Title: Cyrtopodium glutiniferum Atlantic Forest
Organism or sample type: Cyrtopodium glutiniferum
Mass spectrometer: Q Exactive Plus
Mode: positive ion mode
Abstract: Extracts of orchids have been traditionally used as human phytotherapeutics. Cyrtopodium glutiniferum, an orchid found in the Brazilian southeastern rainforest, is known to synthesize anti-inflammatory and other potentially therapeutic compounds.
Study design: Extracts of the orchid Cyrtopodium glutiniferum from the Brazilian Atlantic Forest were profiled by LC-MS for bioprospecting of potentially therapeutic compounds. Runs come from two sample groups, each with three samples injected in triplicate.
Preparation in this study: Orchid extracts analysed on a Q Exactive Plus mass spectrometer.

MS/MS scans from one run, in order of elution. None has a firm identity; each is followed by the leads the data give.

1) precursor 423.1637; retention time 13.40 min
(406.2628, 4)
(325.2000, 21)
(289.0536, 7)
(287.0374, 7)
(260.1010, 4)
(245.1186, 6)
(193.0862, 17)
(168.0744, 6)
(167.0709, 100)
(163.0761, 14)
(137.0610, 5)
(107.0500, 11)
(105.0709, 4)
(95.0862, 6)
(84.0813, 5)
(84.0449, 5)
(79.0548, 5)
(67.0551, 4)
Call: By mass alone: 107.0500 C7H7O+, 95.0862 C7H11+, 84.0813 C5H10N+, 84.0449 C4H6NO+, 79.0548 C6H7+.

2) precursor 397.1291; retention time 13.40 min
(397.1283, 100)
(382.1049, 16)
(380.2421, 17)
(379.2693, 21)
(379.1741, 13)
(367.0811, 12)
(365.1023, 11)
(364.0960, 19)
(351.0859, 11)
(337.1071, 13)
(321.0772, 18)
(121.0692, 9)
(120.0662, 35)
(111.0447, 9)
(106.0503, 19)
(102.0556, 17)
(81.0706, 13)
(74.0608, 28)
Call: By mass alone: 120.0662 C4H10NO3+, 111.0447 C6H7O2+, 106.0503 C3H8NO3+, 102.0556 C4H8NO2+, 81.0706 C6H9+, 74.0608 C3H8NO+.

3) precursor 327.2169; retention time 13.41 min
(327.2151, 46) "C18H31O5+ precursor"
(310.2386, 37)
(309.2073, 40) "C18H29O4+ (loss of H2O)"
(292.1989, 32)
(291.1964, 99) "C18H27O3+ (loss of 2 H2O)"
(273.1862, 31) "C18H25O2+ (loss of 3 H2O)"
(125.0969, 21) "C8H13O+"
(123.0811, 44) "C8H11O+"
(121.1020, 21) "C9H13+"
(109.0655, 32) "C7H9O+"
(107.0862, 21) "C8H11+"
(99.0812, 46) "C6H11O+"
(95.0863, 24) "C7H11+"
(93.0708, 27) "C7H9+"
(91.0549, 16) "C7H7+"
(81.0707, 100) "C6H9+"
(79.0551, 28) "C6H7+"
(67.0551, 26) "C5H7+"
Call: C18H31O5+; most likely C18H30O5 as [M+H]+. No structure assigned.

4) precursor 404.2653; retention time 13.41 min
(404.2647, 6) "C20H38NO7+ precursor"
(387.1841, 9)
(355.1557, 10)
(323.1285, 4)
(193.0864, 15) "C11H13O3+"
(181.0866, 5) "C10H13O3+"
(179.0705, 8) "C10H11O3+"
(167.0708, 100) "C9H11O3+"
(163.0758, 12) "C10H11O2+"
(161.0601, 7) "C10H9O2+"
(137.0602, 12) "C8H9O2+"
(133.0649, 6) "C9H9O+"
(131.0494, 6) "C9H7O+"
(123.0444, 6) "C7H7O2+"
(121.0651, 5) "C8H9O+"
(107.0499, 8) "C7H7O+"
(105.0706, 5) "C8H9+"
(70.0659, 5)
Call: Ion formula probably C20H38NO7+. The call may need more than this one scan.

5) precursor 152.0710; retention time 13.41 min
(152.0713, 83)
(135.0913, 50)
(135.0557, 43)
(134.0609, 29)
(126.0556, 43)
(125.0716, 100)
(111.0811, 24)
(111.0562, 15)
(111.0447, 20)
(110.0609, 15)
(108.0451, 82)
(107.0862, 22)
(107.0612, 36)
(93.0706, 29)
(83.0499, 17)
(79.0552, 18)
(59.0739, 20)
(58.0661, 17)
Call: Ion formula C8H10NO2+; adduct and structure open.

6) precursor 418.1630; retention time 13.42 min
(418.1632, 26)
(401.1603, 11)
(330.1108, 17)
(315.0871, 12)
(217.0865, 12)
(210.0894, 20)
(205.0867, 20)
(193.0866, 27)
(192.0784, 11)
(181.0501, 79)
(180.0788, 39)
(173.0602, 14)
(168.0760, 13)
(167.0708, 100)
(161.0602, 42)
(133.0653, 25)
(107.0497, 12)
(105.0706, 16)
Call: By mass alone: 107.0497 C7H7O+, 105.0706 C8H9+.

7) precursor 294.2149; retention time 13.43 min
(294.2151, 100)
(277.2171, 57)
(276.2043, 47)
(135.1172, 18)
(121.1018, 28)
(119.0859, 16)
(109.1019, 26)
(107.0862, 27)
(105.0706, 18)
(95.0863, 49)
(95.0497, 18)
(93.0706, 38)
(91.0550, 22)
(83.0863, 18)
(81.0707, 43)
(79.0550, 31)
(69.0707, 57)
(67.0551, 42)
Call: Ion formula probably C18H29O3+. The selected precursor is its M+1 isotope peak.

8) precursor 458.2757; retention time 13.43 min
(433.2237, 9)
(396.3209, 10)
(395.2083, 11) "C21H31O7+ (loss of C2H9NO)"
(289.0052, 9)
(209.1545, 45) "C13H21O2+"
(191.1441, 100) "C13H19O+"
(137.0964, 49) "C9H13O+"
(137.0596, 21) "C8H9O2+"
(135.1176, 11) "C10H15+"
(133.1014, 71) "C10H13+"
(121.1022, 10) "C9H13+"
(107.0860, 20) "C8H11+"
(107.0497, 22) "C7H7O+"
(106.0506, 10) "C3H8NO3+"
(95.0859, 8) "C7H11+"
(84.0812, 12) "C5H10N+"
(69.0707, 10) "C5H9+"
(67.0552, 9) "C5H7+"
Call: Ion formula probably C23H40NO8+.
